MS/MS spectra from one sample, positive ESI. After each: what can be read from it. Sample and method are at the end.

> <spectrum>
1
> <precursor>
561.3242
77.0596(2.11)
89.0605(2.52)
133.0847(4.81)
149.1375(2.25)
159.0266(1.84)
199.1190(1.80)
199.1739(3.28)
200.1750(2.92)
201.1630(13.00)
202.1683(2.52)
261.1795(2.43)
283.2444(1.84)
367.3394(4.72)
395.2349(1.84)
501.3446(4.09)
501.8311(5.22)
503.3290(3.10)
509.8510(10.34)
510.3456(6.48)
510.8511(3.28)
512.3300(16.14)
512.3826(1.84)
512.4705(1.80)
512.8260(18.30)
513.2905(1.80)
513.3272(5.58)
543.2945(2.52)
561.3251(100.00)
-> Best ion formula, uncertain: C26H50NaO11+. A better scan would help confirm this. Retention time: 340 s.

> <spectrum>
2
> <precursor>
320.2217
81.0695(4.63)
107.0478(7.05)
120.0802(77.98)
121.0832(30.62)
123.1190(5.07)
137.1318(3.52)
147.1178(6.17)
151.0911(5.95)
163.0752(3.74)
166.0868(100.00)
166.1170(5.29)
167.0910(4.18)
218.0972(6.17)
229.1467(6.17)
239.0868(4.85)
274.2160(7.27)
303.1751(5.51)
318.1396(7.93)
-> The ion is C19H30NO3+. A better scan would help confirm this. Retention time: 341 s.

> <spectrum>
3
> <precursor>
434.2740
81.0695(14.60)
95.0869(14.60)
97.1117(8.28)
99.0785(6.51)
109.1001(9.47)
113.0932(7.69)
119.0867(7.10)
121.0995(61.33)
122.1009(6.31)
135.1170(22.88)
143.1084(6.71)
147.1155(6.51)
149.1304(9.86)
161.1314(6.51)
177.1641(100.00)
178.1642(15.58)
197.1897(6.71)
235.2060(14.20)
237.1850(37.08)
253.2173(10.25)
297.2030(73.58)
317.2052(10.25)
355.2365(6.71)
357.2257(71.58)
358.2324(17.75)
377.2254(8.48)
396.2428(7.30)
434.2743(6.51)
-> C21H40NO8+; most likely C21H36O8 as [M+NH4]+. No structure assigned. A better scan would help confirm this. Retention time: 342 s.
Peaks: 434.2743 = C21H40NO8+ (precursor) | 357.2257 = C19H33O6+ (loss of C2H7NO2) | 237.1850 = C15H25O2+ | 235.2060 = C16H27O+ | 197.1897 = C13H25O+ | 177.1641 = C13H21+ | 161.1314 = C12H17+ | 147.1155 = C11H15+ | 135.1170 = C10H15+ | 109.1001 = C8H13+ | 81.0695 = C6H9+
Chance of each structure for C21H36O8 [M+NH4]+: [7-acetyloxy-4,4-bis(3-acetyloxypropyl)heptyl] acetate, CC(=O)OCCCC(CCCOC(C)=O)(CCCOC(C)=O)CCCOC(C)=O (18%) | [(2S,3S,4R)-2,3,4-triacetyloxytridecyl] acetate, CCCCCCCCCC(OC(C)=O)C(OC(C)=O)C(COC(C)=O)OC(C)=O (3%) | something else (79%)

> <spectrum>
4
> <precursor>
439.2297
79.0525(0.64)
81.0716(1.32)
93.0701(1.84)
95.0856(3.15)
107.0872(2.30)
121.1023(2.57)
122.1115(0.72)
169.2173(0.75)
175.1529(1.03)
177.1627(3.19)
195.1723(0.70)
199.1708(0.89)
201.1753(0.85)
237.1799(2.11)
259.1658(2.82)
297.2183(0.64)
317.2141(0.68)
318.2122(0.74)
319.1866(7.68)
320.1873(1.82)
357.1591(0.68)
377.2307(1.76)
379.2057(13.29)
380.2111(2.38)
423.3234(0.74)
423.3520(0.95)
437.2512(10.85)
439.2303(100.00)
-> The ion is C21H36NaO8+. A better scan would help confirm this. Retention time: 343 s.

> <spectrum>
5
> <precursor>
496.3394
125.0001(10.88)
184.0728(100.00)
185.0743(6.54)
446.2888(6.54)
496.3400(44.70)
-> The ion is C24H51NO7P+. A better scan would help confirm this. Retention time: 345 s.
Peaks: 496.3400 = C24H51NO7P+ (precursor) | 184.0728 = C5H15NO4P+ | 125.0001 = C2H6O4P+

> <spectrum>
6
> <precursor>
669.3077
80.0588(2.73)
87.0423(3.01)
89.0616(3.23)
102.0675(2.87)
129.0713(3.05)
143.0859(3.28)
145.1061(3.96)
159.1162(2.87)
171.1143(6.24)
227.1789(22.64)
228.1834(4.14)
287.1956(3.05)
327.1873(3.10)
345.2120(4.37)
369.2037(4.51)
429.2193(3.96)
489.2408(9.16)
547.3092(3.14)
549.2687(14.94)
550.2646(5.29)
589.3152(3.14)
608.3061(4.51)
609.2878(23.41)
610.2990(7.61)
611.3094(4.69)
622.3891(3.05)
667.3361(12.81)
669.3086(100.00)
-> Best ion formula, uncertain: C31H50NaO14+. Retention time: 345 s.
Peaks: 669.3086 = C31H50NaO14+ (precursor) | 610.2990 = C31H46O12+• | 549.2687 = C29H41O10+ | 369.2037 = C21H30NaO4+ | 287.1956 = C17H28NaO2+ | 227.1789 = C17H23+ | 159.1162 = C12H15+ | 143.0859 = C11H11+

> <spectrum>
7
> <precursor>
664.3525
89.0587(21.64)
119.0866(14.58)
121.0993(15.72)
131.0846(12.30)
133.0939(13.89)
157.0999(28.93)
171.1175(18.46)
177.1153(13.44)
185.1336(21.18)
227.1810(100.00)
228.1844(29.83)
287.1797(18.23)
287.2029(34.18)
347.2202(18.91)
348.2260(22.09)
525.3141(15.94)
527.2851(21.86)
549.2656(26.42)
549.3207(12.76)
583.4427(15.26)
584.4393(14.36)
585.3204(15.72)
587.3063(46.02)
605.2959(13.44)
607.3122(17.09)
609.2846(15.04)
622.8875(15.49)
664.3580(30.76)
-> Best ion formula, uncertain: C31H54NO14+. Another ion of the same compound would help confirm this. Retention time: 345 s.

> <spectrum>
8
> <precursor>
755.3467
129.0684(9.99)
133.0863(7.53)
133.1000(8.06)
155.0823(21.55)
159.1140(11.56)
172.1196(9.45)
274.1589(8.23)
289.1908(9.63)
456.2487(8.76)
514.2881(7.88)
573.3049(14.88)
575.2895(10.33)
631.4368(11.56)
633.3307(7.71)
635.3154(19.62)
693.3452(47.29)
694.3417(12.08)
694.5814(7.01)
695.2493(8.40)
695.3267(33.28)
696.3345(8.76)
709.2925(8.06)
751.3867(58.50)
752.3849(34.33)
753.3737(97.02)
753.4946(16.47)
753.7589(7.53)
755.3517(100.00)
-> Losses from the precursor: C2H4O2 to 695.3267. Low-mass fragments fit 133.1000 C10H13+, 133.0863 C6H13O3+. Retention time: 347 s.

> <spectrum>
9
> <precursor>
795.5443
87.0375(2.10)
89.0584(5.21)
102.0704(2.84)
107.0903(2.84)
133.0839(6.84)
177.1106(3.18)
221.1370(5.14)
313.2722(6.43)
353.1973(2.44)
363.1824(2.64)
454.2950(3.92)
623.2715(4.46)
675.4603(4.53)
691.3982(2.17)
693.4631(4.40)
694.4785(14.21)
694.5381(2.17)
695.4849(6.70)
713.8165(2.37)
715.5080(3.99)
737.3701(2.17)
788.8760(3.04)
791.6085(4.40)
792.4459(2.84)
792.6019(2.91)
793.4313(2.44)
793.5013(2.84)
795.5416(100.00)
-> Best ion formula, uncertain: C39H80NaO14+. Another ion of the same compound would help confirm this. Retention time: 348 s.

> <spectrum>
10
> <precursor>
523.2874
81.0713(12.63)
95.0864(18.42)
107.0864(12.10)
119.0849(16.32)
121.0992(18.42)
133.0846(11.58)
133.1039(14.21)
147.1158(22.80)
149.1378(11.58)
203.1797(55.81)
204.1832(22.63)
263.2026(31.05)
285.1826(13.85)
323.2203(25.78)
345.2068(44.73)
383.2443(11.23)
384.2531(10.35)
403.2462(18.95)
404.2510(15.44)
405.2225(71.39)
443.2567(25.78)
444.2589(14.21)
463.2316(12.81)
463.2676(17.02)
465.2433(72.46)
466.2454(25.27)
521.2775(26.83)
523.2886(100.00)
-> C26H44NaO9+; most likely C26H44O9 as [M+Na]+. No structure assigned. Retention time: 348 s.
Peaks: 523.2886 = C26H44NaO9+ (precursor) | 465.2433 = C23H38NaO8+ (loss of C3H6O) | 463.2316 = C23H36NaO8+ (loss of C3H8O) | 405.2225 = C21H34NaO6+ | 404.2510 = C22H37NaO5+• | 323.2203 = C19H31O4+ | 203.1797 = C15H23+ | 147.1158 = C11H15+ | 133.0846 = C6H13O3+ | 119.0849 = C9H11+

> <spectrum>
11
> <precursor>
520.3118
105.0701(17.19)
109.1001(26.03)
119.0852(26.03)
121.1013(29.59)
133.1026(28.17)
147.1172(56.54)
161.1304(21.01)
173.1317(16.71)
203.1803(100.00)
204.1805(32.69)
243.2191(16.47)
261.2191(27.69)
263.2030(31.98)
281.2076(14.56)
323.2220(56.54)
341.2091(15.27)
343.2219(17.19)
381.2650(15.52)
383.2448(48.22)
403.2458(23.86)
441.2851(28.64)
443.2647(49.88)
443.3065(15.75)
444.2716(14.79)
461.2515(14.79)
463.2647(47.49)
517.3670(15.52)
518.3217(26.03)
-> Best ion formula, uncertain: C25H46NO10+. Retention time: 349 s.

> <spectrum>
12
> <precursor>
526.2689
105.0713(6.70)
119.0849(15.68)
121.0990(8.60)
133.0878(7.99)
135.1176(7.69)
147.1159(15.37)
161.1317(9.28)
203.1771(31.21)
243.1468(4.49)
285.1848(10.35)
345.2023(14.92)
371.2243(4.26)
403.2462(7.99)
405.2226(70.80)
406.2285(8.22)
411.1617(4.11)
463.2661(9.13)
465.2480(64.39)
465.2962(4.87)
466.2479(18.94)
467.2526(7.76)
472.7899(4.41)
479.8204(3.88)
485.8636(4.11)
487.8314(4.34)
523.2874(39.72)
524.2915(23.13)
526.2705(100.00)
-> Losses from the precursor: C2H4O2 to 466.2479. Low-mass fragments fit 161.1317 C12H17+, 147.1159 C11H15+, 119.0849 C9H11+. Retention time: 350 s.

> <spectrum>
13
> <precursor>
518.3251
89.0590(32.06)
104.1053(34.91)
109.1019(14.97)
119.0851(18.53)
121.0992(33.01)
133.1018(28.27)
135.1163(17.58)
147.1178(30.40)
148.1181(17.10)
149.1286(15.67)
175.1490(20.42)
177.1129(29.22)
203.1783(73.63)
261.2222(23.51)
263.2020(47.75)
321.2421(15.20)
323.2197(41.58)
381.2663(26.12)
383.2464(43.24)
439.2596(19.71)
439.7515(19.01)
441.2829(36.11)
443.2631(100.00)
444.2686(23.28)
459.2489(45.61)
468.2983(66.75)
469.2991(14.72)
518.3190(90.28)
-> Losses from the precursor: C3H9N to 459.2489. Low-mass fragments fit 135.1163 C10H15+, 119.0851 C9H11+, 89.0590 C4H9O2+. Retention time: 350 s.

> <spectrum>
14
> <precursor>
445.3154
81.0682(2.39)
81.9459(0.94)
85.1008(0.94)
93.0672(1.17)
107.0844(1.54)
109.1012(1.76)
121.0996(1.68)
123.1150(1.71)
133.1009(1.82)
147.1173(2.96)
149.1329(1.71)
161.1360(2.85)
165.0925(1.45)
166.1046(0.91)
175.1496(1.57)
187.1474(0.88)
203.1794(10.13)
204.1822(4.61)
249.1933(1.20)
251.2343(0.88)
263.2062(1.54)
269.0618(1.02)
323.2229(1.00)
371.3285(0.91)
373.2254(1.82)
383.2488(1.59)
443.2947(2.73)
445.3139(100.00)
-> Low-mass fragments fit 149.1329 C11H17+, 133.1009 C10H13+, 109.1012 C8H13+, 107.0844 C8H11+, 85.1008 C6H13+. Retention time: 351 s.

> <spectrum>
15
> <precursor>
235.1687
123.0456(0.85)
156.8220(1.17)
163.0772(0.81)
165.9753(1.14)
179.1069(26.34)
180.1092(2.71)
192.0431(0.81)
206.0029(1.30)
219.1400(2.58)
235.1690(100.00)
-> Likely 3,5-Ditert-butyl-4-hydroxybenzaldehyde, CC(C)(C)c1cc(C=O)cc(C(C)(C)C)c1O (C15H22O2, [M+H]+). A better scan would help confirm this. Retention time: 353 s.
Peaks: 235.1690 = C15H23O2+ (precursor) | 179.1069 = C11H15O2+ from *c1cc(C=O)cc(C(C)(C)C)c1O
Chance of each structure for C15H22O2 [M+H]+: 3,5-Ditert-butyl-4-hydroxybenzaldehyde, CC(C)(C)c1cc(C=O)cc(C(C)(C)C)c1O (74%) | 3,5-Di-tert-butylsalicylaldehyde, CC(C)(C)c1cc(C=O)c(O)c(C(C)(C)C)c1 (11%) | something else (15%)

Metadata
Organism: Homo sapiens
Acquired on: maXis
Study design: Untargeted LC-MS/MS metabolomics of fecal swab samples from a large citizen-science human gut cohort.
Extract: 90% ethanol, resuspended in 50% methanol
Clinical group: unhealthy (not otherwise specified)
Material: feces
Data set: AmericanGut3K dataset
Repository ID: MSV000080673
